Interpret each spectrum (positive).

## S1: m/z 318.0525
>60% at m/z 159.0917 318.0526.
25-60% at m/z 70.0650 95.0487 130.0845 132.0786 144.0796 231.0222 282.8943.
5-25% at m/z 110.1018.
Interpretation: The ion is C12H13N3NaO4S+. This ion alone may not settle the call.

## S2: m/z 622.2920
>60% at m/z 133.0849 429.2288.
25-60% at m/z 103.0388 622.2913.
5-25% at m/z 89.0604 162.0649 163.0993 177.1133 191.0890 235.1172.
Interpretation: Fragments with one fitting formula: 103.0388 C4H7O3+.

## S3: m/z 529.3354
>60% at m/z 147.0769 [C5H11N2O3+] 270.1811 [C13H24N3O3+].
25-60% at m/z 86.0970 [C5H12N+] 185.1649 [C10H21N2O+] 213.1583 317.1806 355.2695 [C18H35N4O3+] 383.2635 529.3303 [C24H45N6O7+ (precursor)].
5-25% at m/z 72.0805 [C4H10N+].
Interpretation: Likely formula C24H44N6O7 ([M+H]+, ion C24H45N6O7+).

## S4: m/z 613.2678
>60% at m/z 613.2657 [C24H46NaO16+ (precursor)].
25-60% at m/z 437.2347 [C18H38NaO10+].
5-25% at m/z 438.2379.
<5% at m/z 190.9382 558.8866.
Interpretation: Likely formula C24H46O16 ([M+Na]+, ion C24H46NaO16+). This ion alone may not settle the call.

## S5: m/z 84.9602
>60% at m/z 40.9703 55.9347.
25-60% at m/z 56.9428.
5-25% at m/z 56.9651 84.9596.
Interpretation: Likely inorganic or metal-containing ion.

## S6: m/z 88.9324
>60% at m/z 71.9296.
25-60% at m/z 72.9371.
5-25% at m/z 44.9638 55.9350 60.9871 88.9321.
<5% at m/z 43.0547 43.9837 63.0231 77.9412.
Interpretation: Likely inorganic or metal-containing ion.

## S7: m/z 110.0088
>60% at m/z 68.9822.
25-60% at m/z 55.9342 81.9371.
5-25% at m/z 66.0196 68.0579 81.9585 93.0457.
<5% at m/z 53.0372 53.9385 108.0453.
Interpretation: Likely inorganic or metal-containing ion.

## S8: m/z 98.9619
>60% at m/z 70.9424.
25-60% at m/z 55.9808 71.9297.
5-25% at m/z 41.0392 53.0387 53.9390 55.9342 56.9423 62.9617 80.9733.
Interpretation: Likely inorganic or metal-containing ion.

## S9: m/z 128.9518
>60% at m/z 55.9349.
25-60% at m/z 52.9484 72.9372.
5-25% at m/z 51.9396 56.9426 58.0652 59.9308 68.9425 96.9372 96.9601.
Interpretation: Likely inorganic or metal-containing ion.

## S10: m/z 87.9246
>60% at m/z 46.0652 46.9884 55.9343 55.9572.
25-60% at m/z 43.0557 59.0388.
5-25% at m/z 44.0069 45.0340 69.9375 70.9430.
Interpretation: Unknown.

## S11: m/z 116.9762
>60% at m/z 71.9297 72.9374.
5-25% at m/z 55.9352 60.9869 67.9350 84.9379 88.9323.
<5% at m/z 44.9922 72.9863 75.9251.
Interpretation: Likely inorganic or metal-containing ion.

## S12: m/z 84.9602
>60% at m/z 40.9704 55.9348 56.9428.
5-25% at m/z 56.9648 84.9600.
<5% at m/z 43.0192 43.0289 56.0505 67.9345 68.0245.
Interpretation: Likely inorganic or metal-containing ion.

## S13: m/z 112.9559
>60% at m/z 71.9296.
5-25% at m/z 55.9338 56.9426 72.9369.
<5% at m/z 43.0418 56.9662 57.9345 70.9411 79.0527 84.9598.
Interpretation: Likely inorganic or metal-containing ion.

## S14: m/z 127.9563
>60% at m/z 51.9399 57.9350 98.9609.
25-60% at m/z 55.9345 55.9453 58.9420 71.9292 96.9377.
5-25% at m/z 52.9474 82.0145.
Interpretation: Likely inorganic or metal-containing ion.

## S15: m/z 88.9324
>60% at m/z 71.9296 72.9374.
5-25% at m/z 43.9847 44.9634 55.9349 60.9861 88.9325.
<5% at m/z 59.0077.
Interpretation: Likely inorganic or metal-containing ion.

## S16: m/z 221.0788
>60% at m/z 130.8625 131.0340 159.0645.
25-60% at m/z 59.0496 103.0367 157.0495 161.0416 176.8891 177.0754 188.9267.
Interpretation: Tentative composition C10H14NaO4+.

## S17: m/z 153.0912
>60% at m/z 104.9573 111.0437 [C6H7O2+].
25-60% at m/z 67.0548 [C5H7+] 79.0544 [C6H7+] 83.9291 91.0534 [C7H7+] 93.0691 [C7H9+] 153.0907 [C9H13O2+ (precursor)].
5-25% at m/z 77.0396 83.0483 [C5H7O+].
Interpretation: The ion is C9H13O2+.
Chance of each structure for C9H12O2 [M+H]+: 2-Pentanoylfuran, CCCCC(=O)c1ccco1: 0.05; 6a-ethynyl-6-methyl-3,3a,5,6-tetrahydro-2H-furo[3,2-b]furan, C#CC12OCCC1OCC2C: 0.04; 1-ethyl-3,9-dioxatetracyclo[3.2.1.12,4.02,4]nonane, CCC12CCC(C1)C13OC21O3: 0.03; none of these: 0.88

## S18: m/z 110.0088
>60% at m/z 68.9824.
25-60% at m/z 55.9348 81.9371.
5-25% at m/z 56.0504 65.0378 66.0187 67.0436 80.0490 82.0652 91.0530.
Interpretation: Likely inorganic or metal-containing ion.

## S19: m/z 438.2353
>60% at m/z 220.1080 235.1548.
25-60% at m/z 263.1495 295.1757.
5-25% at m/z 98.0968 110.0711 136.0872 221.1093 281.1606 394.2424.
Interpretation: Mass differences fit C8H13NO5 to 235.1548. Fragments with one fitting formula: 136.0872 C7H10N3+, 110.0711 C5H8N3+, 98.0968 C6H12N+.

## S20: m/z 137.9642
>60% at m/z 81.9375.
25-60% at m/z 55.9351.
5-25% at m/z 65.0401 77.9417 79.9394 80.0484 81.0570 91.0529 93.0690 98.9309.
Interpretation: Likely inorganic or metal-containing ion.

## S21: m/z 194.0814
>60% at m/z 93.0570 [C6H7N+•] 108.0813 [C7H10N+] 120.0442 [C7H6NO+].
25-60% at m/z 59.0126 [C2H3O2+] 77.0387 [C6H5+] 118.0644 [C8H8N+] 135.0435 [C8H7O2+] 162.0540 [C9H8NO2+].
5-25% at m/z 43.0181 [C2H3O+] 134.0597 [C8H8NO+].
Interpretation: Tentatively methyl 4-acetamidobenzoate, COC(=O)c1ccc(NC(C)=O)cc1 (C10H11NO3, [M+H]+).
Chance of each structure for C10H11NO3 [M+H]+: methyl 4-acetamidobenzoate, COC(=O)c1ccc(NC(C)=O)cc1: 0.68; none of these: 0.32

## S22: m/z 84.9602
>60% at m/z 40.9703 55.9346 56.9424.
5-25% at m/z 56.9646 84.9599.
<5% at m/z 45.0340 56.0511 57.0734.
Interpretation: Likely inorganic or metal-containing ion.

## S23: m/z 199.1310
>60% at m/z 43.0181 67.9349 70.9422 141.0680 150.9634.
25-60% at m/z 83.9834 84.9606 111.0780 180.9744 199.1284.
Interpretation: No confident match or formula.

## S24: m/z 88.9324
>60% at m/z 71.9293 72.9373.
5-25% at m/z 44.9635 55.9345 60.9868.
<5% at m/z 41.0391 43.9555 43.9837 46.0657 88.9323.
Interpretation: Likely inorganic or metal-containing ion.

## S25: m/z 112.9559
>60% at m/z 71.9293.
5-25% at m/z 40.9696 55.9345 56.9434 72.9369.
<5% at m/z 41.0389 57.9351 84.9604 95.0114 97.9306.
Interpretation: Likely inorganic or metal-containing ion.

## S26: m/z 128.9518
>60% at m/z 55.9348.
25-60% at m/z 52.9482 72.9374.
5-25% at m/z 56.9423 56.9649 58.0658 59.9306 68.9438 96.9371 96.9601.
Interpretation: Likely inorganic or metal-containing ion.

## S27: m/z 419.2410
>60% at m/z 419.2401 [C20H31N6O4+ (precursor)].
25-60% at m/z 175.1190 [C6H15N4O2+].
5-25% at m/z 70.0654 [C4H8N+] 217.1335 [C13H17N2O+] 245.1283 [C14H17N2O2+] 305.1601 [C15H21N4O3+] 402.2135 [C20H28N5O4+].
<5% at m/z 158.0918 [C6H12N3O2+] 332.1711 [C16H22N5O3+] 401.2292 [C20H29N6O3+].
Interpretation: Likely prolylphenylalanylarginine, NC(N)=NCCCC(NC(=O)C(Cc1ccccc1)NC(=O)C1CCCN1)C(=O)O or a close isomer (C20H30N6O4, [M+H]+).
Chance of each structure for C20H30N6O4 [M+H]+: prolylphenylalanylarginine, NC(N)=NCCCC(NC(=O)C(Cc1ccccc1)NC(=O)C1CCCN1)C(=O)O: 0.76; none of these: 0.24

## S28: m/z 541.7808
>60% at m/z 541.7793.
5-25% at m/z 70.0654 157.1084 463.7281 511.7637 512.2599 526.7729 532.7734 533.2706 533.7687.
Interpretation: Fragments with one fitting formula: 157.1084 C6H13N4O+, 70.0654 C4H8N+. Commonly read as 70.0654 (proline immonium), though other structures fit.

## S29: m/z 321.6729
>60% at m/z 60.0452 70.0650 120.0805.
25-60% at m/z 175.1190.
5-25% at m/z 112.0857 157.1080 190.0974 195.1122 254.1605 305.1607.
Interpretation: Fragments with one fitting formula: 120.0805 C8H10N+, 70.0650 C4H8N+. Commonly read as 120.0805 (phenylalanine immonium), 70.0650 (proline immonium), though other structures fit.

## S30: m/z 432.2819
>60% at m/z 89.0601 [C4H9O2+ (piece *CCOCCO)].
25-60% at m/z 45.0343 [C2H5O+] 133.0860 [C6H13O3+ (piece *CCOCCOCCO)].
5-25% at m/z 177.1123 [C8H17O4+ (piece *CCOCCOCCOCCO)] 415.2535 [C18H39O10+].
<5% at m/z 87.0442 [C4H7O2+] 90.0634 131.0702 221.1393 371.2286.
Interpretation: [M+NH4]+ of C18H38O10, probably Nonaethylene glycol, OCCOCCOCCOCCOCCOCCOCCOCCOCCO.
Chance of each structure for C18H38O10 [M+NH4]+: Nonaethylene glycol, OCCOCCOCCOCCOCCOCCOCCOCCOCCO: 0.86; none of these: 0.14

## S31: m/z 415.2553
>60% at m/z 45.0342 [C2H5O+] 89.0600 [C4H9O2+ (piece *CCOCCO)].
25-60% at m/z 133.0858 [C6H13O3+ (piece *CCOCCOCCO)].
5-25% at m/z 87.0441 [C4H7O2+] 177.1119 [C8H17O4+ (piece *CCOCCOCCOCCO)].
<5% at m/z 73.0648 90.0632 134.0900.
Interpretation: [M+H]+ of C18H38O10, probably Nonaethylene glycol, OCCOCCOCCOCCOCCOCCOCCOCCOCCO.
Chance of each structure for C18H38O10 [M+H]+: Nonaethylene glycol, OCCOCCOCCOCCOCCOCCOCCOCCOCCO: 0.72; none of these: 0.28

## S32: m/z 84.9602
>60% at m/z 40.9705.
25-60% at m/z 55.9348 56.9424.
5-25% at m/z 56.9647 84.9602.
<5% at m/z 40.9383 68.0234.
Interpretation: Likely inorganic or metal-containing ion.

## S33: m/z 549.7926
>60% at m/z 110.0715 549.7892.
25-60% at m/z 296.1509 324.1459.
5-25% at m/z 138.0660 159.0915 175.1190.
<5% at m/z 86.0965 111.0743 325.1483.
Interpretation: Fragments with one fitting formula: 159.0915 C10H11N2+, 138.0660 C6H8N3O+, 110.0715 C5H8N3+. Commonly read as 110.0715 (histidine immonium), though other structures fit.

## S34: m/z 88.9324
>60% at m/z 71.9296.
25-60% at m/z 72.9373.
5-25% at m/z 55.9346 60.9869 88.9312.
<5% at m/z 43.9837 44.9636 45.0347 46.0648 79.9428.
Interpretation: Likely inorganic or metal-containing ion.

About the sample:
Organism or sample type: Homo sapiens
Mass spectrometer: 6545 Q-TOF LC/MS
Sample metadata: dose: 40 uL injection
Study: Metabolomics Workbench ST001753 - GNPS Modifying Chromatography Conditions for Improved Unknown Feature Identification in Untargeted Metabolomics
Keywords: GNPS
Accession: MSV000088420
